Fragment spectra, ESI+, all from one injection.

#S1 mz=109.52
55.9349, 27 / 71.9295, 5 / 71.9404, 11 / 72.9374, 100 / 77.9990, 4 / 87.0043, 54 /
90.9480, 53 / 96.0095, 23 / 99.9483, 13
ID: Likely inorganic or metal-containing ion. (p = 0.80). tR 0.0 min.

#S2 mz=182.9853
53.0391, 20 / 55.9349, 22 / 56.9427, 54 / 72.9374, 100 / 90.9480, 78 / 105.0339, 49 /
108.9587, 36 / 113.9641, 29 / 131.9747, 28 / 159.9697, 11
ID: Likely inorganic or metal-containing ion. (p = 0.80). tR 0.0 min.

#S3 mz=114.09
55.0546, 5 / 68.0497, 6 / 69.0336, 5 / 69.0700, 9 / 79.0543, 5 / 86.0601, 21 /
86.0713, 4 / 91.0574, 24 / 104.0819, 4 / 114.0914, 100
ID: By mass alone: 86.0713 C3H8N3+, 86.0601 C4H8NO+, 69.0700 C5H9+, 69.0336 C4H5O+, 68.0497 C4H6N+, 55.0546 C4H7+. No formula scored well. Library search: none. tR 0.1 min.

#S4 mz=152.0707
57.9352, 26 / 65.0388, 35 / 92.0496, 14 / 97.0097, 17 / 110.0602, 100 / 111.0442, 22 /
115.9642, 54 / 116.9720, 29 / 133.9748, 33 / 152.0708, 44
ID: By mass alone: 111.0442 C6H7O2+, 110.0602 C6H8NO+, 92.0496 C6H6N+, 65.0388 C5H5+. No formula scored well. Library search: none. tR 0.1 min.

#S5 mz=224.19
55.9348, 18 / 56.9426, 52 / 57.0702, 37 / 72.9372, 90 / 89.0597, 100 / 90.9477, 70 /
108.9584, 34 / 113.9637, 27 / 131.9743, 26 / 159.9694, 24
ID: No formula scored well. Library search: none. tR 0.1 min.

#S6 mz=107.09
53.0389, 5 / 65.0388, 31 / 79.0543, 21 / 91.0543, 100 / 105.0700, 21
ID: No formula scored well. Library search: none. tR 0.1 min.

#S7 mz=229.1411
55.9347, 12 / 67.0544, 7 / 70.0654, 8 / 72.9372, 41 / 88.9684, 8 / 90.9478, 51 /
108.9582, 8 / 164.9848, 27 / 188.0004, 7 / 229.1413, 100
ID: By mass alone: 70.0654 C4H8N+. No formula scored well. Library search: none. tR 0.1 min.

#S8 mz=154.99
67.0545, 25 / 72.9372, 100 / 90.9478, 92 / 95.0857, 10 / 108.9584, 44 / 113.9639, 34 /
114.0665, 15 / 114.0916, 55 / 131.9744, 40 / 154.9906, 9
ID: Likely inorganic or metal-containing ion. (p = 0.80). tR 0.1 min.

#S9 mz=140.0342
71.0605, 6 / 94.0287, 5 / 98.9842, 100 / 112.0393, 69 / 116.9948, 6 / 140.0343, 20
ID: By mass alone: 112.0393 C5H6NO2+, 94.0287 C5H4NO+. No formula scored well. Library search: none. tR 0.1 min.

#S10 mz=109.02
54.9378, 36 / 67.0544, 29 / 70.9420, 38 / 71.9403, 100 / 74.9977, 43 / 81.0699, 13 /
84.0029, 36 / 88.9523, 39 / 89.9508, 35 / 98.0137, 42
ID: Likely inorganic or metal-containing ion. (p = 0.80). tR 0.2 min.

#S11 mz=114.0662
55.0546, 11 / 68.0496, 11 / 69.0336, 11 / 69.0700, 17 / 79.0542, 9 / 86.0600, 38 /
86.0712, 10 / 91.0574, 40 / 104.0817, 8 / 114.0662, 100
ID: By mass alone: 86.0712 C3H8N3+, 86.0600 C4H8NO+, 69.0700 C5H9+, 69.0336 C4H5O+, 68.0496 C4H6N+, 55.0546 C4H7+. No formula scored well. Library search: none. tR 0.2 min.

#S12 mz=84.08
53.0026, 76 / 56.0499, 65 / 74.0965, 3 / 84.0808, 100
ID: By mass alone: 56.0499 C3H6N+. No formula scored well. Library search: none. tR 0.2 min.

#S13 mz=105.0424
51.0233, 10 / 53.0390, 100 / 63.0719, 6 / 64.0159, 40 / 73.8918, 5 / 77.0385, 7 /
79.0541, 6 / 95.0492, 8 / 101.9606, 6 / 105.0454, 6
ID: By mass alone: 53.0390 C4H5+, 51.0233 C4H3+. No formula scored well. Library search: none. tR 0.3 min.

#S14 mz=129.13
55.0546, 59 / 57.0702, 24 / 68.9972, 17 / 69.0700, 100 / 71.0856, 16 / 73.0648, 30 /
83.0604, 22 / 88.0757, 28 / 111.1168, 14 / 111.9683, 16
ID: No formula scored well. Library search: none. tR 0.3 min.

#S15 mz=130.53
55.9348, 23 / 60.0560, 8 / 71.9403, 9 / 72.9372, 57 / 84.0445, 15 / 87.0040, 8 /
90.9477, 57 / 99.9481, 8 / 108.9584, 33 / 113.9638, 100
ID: Likely inorganic or metal-containing ion. (p = 0.80). tR 0.3 min.

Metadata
Mass spectrometer: Q Exactive
Run details: method: MS/MS fragmentation, positive mode; material: metabolite standard mixture 3 (sugars, organic acids, phosphates, nucleotides); run type: standard
Data set: Glasgow Polyomics Metabolite Standards (mainly amino acid, sugar, nucleotide, and TCA cycle metabolism) measured with pHILIC and HILIC gradients
MassIVE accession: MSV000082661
